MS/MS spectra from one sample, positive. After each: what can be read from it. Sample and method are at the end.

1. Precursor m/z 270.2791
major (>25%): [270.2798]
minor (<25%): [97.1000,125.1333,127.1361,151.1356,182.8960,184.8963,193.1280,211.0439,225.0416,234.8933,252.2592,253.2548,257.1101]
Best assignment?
Ion formula probably C17H36NO+. RT = 511 s

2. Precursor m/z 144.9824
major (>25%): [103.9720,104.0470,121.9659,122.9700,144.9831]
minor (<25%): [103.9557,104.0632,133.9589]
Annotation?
The ion is C5H2N2NaS+. This scan alone may not settle the call. Much of the strong signal is not assigned to this ion. RT = 513 s

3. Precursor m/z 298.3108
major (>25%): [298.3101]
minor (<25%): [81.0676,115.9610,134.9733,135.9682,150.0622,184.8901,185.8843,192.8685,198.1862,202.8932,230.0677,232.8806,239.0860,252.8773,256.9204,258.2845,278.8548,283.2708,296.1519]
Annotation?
Ion formula probably C19H40NO+. This scan alone may not settle the call. Much of the strong signal is not assigned to this ion. RT = 514 s

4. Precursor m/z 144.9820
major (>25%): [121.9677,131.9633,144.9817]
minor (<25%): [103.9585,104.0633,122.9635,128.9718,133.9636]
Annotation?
Ion formula probably C5H2N2NaS+. This scan alone may not settle the call. Much of the strong signal is not assigned to this ion. RT = 515 s

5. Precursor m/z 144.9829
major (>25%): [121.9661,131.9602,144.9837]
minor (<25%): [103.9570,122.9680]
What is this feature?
Ion formula probably C5H2N2NaS+. This scan alone may not settle the call. Much of the strong signal is not assigned to this ion. RT = 519 s

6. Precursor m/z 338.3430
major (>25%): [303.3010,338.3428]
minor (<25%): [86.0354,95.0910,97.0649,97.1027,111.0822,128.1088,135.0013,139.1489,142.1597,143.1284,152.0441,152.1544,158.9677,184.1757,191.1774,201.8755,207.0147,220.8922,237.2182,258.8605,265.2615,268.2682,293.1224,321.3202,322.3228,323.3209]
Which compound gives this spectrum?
The ion is C22H44NO+. This scan alone may not settle the call. Much of the strong signal is not assigned to this ion. RT = 523 s

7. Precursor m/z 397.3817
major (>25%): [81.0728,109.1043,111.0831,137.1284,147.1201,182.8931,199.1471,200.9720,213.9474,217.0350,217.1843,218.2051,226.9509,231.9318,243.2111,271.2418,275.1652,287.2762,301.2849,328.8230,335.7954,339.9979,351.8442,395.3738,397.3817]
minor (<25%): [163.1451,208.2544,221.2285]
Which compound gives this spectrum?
Ion formula probably C29H49+. Much of the strong signal is not assigned to this ion. RT = 533 s

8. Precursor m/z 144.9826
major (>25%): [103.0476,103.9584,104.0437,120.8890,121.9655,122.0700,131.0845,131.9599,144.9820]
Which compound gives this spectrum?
Ion formula probably C5H2N2NaS+. Much of the strong signal is not assigned to this ion. RT = 534 s

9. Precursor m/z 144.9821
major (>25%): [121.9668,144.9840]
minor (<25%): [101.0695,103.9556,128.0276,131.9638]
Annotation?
Ion formula probably C5H2N2NaS+. This scan alone may not settle the call. Much of the strong signal is not assigned to this ion. RT = 537 s

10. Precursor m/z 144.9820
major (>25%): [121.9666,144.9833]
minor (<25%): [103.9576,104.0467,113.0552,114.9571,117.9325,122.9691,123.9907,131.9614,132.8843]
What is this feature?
Reads as inorganic or metal-containing ion. (p = 0.80). RT = 538 s

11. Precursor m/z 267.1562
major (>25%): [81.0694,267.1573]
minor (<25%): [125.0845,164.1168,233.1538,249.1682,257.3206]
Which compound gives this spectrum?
Ion formula probably C13H24NaO4+. RT = 538 s

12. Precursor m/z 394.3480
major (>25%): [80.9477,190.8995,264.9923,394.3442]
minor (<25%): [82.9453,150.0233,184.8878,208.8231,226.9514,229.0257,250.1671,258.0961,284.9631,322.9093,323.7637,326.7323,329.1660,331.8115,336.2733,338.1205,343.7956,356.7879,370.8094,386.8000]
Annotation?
Ion formula probably C28H44N+. This scan alone may not settle the call. Much of the strong signal is not assigned to this ion. RT = 539 s

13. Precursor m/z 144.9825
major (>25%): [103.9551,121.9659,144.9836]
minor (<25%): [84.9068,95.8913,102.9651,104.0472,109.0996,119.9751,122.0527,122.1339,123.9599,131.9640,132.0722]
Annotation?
The ion is C5H2N2NaS+. This scan alone may not settle the call. Much of the strong signal is not assigned to this ion. RT = 541 s

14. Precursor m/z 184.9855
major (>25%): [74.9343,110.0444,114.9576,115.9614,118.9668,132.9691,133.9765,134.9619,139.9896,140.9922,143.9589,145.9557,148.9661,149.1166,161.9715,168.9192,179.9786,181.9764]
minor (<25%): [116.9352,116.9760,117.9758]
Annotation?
Reads as inorganic or metal-containing ion. This scan alone may not settle the call. (p = 0.78). RT = 542 s

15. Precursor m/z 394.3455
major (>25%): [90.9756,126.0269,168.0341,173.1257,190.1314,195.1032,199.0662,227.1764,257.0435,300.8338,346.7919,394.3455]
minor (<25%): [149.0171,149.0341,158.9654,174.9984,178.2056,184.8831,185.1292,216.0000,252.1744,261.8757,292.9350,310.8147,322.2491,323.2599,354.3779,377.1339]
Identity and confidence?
Ion formula probably C28H44N+. This scan alone may not settle the call. Much of the strong signal is not assigned to this ion. RT = 543 s

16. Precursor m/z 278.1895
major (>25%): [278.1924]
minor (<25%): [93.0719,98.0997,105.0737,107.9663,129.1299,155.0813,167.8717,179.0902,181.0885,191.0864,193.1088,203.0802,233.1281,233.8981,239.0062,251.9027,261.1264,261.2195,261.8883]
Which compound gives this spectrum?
Ion formula probably C20H24N+. This scan alone may not settle the call. Much of the strong signal is not assigned to this ion. RT = 546 s

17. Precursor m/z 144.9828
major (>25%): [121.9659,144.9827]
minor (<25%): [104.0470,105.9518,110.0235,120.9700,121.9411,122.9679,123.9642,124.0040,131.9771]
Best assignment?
Ion formula probably C5H2N2NaS+. This scan alone may not settle the call. Much of the strong signal is not assigned to this ion. RT = 548 s

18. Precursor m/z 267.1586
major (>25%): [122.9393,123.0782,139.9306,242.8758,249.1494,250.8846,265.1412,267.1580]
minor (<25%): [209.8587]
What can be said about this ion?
Ion formula probably C15H23O4+. RT = 548 s

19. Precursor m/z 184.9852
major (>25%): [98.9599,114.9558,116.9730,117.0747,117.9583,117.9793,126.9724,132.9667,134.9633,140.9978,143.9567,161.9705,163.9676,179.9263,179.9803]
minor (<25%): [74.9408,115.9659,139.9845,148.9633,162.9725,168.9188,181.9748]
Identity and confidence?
Reads as inorganic or metal-containing ion. (p = 0.80). RT = 549 s

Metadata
Species named by the depositors: Homo sapiens
Mass spectrometer: maXis
Preparation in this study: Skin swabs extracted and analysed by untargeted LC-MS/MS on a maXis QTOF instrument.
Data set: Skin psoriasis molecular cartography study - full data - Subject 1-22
